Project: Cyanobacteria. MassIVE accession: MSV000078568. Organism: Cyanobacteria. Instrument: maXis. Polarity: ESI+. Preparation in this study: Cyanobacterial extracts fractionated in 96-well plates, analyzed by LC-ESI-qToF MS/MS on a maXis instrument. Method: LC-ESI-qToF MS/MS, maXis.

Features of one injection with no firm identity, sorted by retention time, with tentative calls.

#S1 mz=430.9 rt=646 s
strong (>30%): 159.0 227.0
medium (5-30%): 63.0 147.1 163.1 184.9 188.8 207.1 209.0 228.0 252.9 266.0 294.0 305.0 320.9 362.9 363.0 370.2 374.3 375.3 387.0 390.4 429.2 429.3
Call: Likely inorganic or metal-containing ion. A better scan would help confirm this.

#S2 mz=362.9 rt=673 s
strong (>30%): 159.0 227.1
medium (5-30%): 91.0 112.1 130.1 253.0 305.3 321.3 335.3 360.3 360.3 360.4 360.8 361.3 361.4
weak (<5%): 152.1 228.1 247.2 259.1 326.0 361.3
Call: Likely inorganic or metal-containing ion. A better scan would help confirm this.

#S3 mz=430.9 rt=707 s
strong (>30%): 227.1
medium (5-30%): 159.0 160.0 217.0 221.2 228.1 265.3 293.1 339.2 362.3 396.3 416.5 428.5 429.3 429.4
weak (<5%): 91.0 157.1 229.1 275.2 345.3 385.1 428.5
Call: Likely inorganic or metal-containing ion. A better scan would help confirm this.

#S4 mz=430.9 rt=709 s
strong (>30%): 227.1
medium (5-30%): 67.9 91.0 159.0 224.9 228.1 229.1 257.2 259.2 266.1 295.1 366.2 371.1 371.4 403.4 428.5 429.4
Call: Likely inorganic or metal-containing ion. A better scan would help confirm this.
